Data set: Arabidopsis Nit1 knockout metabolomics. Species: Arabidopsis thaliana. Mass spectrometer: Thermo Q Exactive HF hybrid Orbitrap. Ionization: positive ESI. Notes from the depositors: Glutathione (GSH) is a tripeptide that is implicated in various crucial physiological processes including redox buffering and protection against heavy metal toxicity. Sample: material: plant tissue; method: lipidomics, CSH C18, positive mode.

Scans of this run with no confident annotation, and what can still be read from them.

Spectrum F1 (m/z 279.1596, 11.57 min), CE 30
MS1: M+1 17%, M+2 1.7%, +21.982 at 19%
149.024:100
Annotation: [M+H]+ of C16H22O4; a weak lead is Dibutyl phthalate, CCCCOC(=O)c1ccccc1C(=O)OCCCC or something close to it. Confidence 0.63.
Fragment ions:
- m/z 149.024 C8H5O3+
Possible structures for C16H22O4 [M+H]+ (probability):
- 0.48 Dibutyl phthalate, CCCCOC(=O)c1ccccc1C(=O)OCCCC
- 0.07 Diisobutyl phthalate, CC(C)COC(=O)c1ccccc1C(=O)OCC(C)C
- 0.05 Octyl hydrogen phthalate, CCCCCCCCOC(=O)c1ccccc1C(=O)O
- 0.04 MEHP, CCCCC(CC)COC(=O)c1ccccc1C(=O)O
- 0.36 none of these

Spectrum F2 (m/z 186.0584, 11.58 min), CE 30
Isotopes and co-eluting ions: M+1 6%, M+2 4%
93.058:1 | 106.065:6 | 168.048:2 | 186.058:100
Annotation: Best ion formula, uncertain: C8H12NO2S+. The call may need more than this one scan. Confidence 0.80.
Fragment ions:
- m/z 186.058 C8H12NO2S+ (precursor)
- m/z 168.048 C8H10NOS+ loss of H2O
- m/z 106.065 C7H8N+ loss of CH4O2S
- m/z 93.058 C6H7N+•

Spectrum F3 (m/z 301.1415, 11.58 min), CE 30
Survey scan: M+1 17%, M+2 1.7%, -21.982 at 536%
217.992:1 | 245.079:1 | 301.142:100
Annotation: Composition C16H22NaO4+; not identified further. This scan alone may not settle the call.

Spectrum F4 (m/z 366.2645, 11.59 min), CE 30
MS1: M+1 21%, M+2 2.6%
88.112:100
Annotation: Best ion formula, uncertain: C21H36NO4+. Confidence 0.64.
Fragment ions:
- m/z 88.112 C5H14N+

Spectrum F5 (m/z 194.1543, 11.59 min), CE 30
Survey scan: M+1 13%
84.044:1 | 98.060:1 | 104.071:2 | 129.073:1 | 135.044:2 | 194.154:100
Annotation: Best ion formula, uncertain: C12H20NO+. The call may need more than this one scan.

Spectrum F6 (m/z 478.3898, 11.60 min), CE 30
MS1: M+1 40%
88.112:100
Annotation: Best ion formula, uncertain: C29H52NO4+. Confidence 0.89.
Fragment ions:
- m/z 88.112 C5H14N+

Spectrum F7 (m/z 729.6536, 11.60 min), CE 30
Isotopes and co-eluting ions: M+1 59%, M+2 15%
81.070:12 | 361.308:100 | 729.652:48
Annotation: Probably CE 22:1, C49H86O2, as [M+Na]+. Confidence 0.72.
Fragment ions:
- m/z 729.652 C49H86NaO2+ (precursor)
- m/z 361.308 C22H42NaO2+
- m/z 81.070 C6H9+

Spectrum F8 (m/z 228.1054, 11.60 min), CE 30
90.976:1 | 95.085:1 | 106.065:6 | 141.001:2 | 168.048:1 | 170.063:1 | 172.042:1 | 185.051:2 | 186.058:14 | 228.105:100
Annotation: Mass differences fit C3H6 to 186.058. Formula candidates: C11H18NO2S+ (score 0.86, explains 80%). If right, neutral C11H17NO2S, [M+H]+. If C11H18NO2S+: fragments: 186.058 C8H12NO2S+, 172.042 C7H10NO2S+, 170.063 C8H12NOS+, 168.048 C8H10NOS+, 141.001 C6H5O2S+, 106.065 C7H8N+, 95.085 C7H11+. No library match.

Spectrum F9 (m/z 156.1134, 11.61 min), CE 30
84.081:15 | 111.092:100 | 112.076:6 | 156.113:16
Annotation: Ion C7H14N3O+, likely [M+H]+ of C7H13N3O; structure open. Confidence 0.71.
Fragment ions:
- m/z 156.113 C7H14N3O+ (precursor)
- m/z 112.076 C6H10NO+ loss of CH4N2
- m/z 111.092 C6H11N2+ loss of CH3NO
- m/z 84.081 C5H10N+ loss of C2H4N2O

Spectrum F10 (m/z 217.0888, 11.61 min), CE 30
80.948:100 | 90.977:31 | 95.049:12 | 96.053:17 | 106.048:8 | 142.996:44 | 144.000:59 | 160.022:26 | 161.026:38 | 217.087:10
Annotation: Mass differences fit C4H8 to 161.026. Fragments with one fitting formula: 95.049 C6H7O+. No confident formula. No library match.

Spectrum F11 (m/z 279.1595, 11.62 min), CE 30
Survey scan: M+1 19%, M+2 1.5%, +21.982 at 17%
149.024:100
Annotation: [M+H]+ of C16H22O4; a weak lead is Dibutyl phthalate, CCCCOC(=O)c1ccccc1C(=O)OCCCC or something close to it. Confidence 0.63.
Fragment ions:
- m/z 149.024 C8H5O3+
Possible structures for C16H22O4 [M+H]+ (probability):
- 0.48 Dibutyl phthalate, CCCCOC(=O)c1ccccc1C(=O)OCCCC
- 0.07 Diisobutyl phthalate, CC(C)COC(=O)c1ccccc1C(=O)OCC(C)C
- 0.05 Octyl hydrogen phthalate, CCCCCCCCOC(=O)c1ccccc1C(=O)O
- 0.40 none of these

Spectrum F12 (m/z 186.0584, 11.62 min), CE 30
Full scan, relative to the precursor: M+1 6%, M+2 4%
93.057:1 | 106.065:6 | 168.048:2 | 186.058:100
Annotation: Best ion formula, uncertain: C8H12NO2S+. The call may need more than this one scan. Confidence 0.82.
Fragment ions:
- m/z 186.058 C8H12NO2S+ (precursor)
- m/z 168.048 C8H10NOS+ loss of H2O
- m/z 106.065 C7H8N+ loss of CH4O2S
- m/z 93.057 C6H7N+•

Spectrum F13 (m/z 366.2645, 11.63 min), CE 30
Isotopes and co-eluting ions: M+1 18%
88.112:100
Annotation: Best ion formula, uncertain: C21H36NO4+. Confidence 0.77.
Fragment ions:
- m/z 88.112 C5H14N+

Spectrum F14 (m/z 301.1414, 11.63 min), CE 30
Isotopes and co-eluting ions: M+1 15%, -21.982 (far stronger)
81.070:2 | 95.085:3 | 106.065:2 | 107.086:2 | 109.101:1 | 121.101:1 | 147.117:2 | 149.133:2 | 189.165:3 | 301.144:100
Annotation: Fragments with one fitting formula: 149.133 C11H17+, 147.117 C11H15+, 121.101 C9H13+, 109.101 C8H13+, 107.086 C8H11+, 106.065 C7H8N+, 95.085 C7H11+, 81.070 C6H9+. Formula candidates: C16H22NaO4+ (score 0.42, explains 77%). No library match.

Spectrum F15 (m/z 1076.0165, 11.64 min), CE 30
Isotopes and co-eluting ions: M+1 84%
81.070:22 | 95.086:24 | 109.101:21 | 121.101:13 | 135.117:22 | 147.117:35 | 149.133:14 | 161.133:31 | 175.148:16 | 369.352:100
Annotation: Fragments with one fitting formula: 161.133 C12H17+, 149.133 C11H17+, 147.117 C11H15+, 135.117 C10H15+, 121.101 C9H13+, 109.101 C8H13+, 95.086 C7H11+, 81.070 C6H9+. No confident formula. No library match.

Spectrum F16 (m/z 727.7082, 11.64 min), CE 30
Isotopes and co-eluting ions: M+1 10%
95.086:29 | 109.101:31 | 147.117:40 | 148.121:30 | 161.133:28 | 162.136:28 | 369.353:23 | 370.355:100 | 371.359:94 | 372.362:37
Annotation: Fragments with one fitting formula: 161.133 C12H17+, 147.117 C11H15+, 109.101 C8H13+, 95.086 C7H11+. No confident formula. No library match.

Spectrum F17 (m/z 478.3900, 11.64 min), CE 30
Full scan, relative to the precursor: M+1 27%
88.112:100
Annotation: Best ion formula, uncertain: C29H52NO4+. This scan alone may not settle the call. Confidence 0.90.
Fragment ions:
- m/z 88.112 C5H14N+

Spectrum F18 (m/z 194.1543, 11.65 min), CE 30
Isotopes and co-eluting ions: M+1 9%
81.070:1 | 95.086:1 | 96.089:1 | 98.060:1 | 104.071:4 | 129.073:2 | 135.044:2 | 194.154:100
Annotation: Fragments with one fitting formula: 98.060 C5H8NO+, 95.086 C7H11+, 81.070 C6H9+. No confident formula. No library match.

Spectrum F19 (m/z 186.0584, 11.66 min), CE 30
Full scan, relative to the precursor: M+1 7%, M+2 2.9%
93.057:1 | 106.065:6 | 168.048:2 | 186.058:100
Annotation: Best ion formula, uncertain: C8H12NO2S+. The call may need more than this one scan. Confidence 0.82.
Fragment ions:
- m/z 186.058 C8H12NO2S+ (precursor)
- m/z 168.048 C8H10NOS+ loss of H2O
- m/z 106.065 C7H8N+ loss of CH4O2S
- m/z 93.057 C6H7N+•

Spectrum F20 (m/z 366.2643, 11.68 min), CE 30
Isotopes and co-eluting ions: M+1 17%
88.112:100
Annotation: Best ion formula, uncertain: C21H36NO4+. Confidence 0.82.
Fragment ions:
- m/z 88.112 C5H14N+
Possible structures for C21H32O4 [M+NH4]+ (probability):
- 0.13 CC(=O)C1(O)CCC2C3CCC4CC(O)CCC4(C)C3C(=O)CC21C
- 0.87 none of these

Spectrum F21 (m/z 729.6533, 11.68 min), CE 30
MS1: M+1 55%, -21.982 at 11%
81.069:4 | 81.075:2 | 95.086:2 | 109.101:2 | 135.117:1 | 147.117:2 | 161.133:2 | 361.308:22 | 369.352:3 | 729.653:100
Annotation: A weak lead: CE 22:1, C49H86O2, [M+Na]+. Confidence 0.69.
Fragment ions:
- m/z 729.653 C49H86NaO2+ (precursor)
- m/z 369.352 C27H45+
- m/z 361.308 C22H42NaO2+
- m/z 161.133 C12H17+
- m/z 147.117 C11H15+
- m/z 135.117 C10H15+
- m/z 109.101 C8H13+
- m/z 95.086 C7H11+

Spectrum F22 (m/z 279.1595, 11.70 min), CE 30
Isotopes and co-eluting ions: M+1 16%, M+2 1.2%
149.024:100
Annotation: [M+H]+ of C16H22O4; a weak lead is Dibutyl phthalate, CCCCOC(=O)c1ccccc1C(=O)OCCCC or something close to it. Likely class: Benzene and substituted derivatives. Confidence 0.64.
Fragment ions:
- m/z 149.024 C8H5O3+
Possible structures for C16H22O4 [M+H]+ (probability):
- 0.48 Dibutyl phthalate, CCCCOC(=O)c1ccccc1C(=O)OCCCC
- 0.07 Diisobutyl phthalate, CC(C)COC(=O)c1ccccc1C(=O)OCC(C)C
- 0.05 Octyl hydrogen phthalate, CCCCCCCCOC(=O)c1ccccc1C(=O)O
- 0.04 MEHP, CCCCC(CC)COC(=O)c1ccccc1C(=O)O
- 0.36 none of these

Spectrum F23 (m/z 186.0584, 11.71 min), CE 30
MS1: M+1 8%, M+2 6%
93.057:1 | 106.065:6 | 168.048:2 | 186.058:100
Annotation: Best ion formula, uncertain: C8H12NO2S+. The call may need more than this one scan. Confidence 0.82.
Fragment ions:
- m/z 186.058 C8H12NO2S+ (precursor)
- m/z 168.048 C8H10NOS+ loss of H2O
- m/z 106.065 C7H8N+ loss of CH4O2S
- m/z 93.057 C6H7N+•

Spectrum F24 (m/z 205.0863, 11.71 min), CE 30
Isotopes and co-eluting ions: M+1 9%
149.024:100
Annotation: Best ion formula, uncertain: C12H13O3+. Confidence 0.88.
Fragment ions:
- m/z 149.024 C8H5O3+ loss of C4H8

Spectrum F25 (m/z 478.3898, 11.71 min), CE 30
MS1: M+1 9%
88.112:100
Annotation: Composition C29H52NO4+; not identified further. This scan alone may not settle the call. Confidence 0.97.
Fragment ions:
- m/z 88.112 C5H14N+

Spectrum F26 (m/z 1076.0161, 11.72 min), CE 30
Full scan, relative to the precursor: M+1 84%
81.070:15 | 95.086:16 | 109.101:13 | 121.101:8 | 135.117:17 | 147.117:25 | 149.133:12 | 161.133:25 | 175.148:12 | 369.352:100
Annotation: Fragments with one fitting formula: 161.133 C12H17+, 149.133 C11H17+, 147.117 C11H15+, 135.117 C10H15+, 121.101 C9H13+, 109.101 C8H13+, 95.086 C7H11+, 81.070 C6H9+. No confident formula. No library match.

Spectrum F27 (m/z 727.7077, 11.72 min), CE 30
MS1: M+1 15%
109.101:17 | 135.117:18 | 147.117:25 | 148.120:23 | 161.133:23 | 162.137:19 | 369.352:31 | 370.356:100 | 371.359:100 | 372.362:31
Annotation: Fragments with one fitting formula: 161.133 C12H17+, 147.117 C11H15+, 135.117 C10H15+, 109.101 C8H13+. Formula candidates: C48H91N2O2+ (score 0.23, explains 76%). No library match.

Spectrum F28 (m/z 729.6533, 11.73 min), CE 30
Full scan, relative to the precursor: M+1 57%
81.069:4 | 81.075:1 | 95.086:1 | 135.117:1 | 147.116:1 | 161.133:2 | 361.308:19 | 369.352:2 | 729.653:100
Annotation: A weak lead: CE 22:1, C49H86O2, [M+Na]+. Confidence 0.69.
Fragment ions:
- m/z 729.653 C49H86NaO2+ (precursor)
- m/z 369.352 C27H45+
- m/z 361.308 C22H42NaO2+
- m/z 161.133 C12H17+
- m/z 147.116 C11H15+
- m/z 135.117 C10H15+
- m/z 95.086 C7H11+
- m/z 81.069 C6H9+

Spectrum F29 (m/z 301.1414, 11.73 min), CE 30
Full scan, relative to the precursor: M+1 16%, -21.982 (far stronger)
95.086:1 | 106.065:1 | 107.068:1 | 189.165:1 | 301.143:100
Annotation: Composition C16H22NaO4+; not identified further. Another ion of the same compound would help confirm this.

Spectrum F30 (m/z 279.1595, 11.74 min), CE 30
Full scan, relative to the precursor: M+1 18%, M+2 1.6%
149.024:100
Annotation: [M+H]+ of C16H22O4; a weak lead is Dibutyl phthalate, CCCCOC(=O)c1ccccc1C(=O)OCCCC or something close to it. Confidence 0.61.
Fragment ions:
- m/z 149.024 C8H5O3+
Possible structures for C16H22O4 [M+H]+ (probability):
- 0.47 Dibutyl phthalate, CCCCOC(=O)c1ccccc1C(=O)OCCCC
- 0.06 Diisobutyl phthalate, CC(C)COC(=O)c1ccccc1C(=O)OCC(C)C
- 0.05 Octyl hydrogen phthalate, CCCCCCCCOC(=O)c1ccccc1C(=O)O
- 0.42 none of these
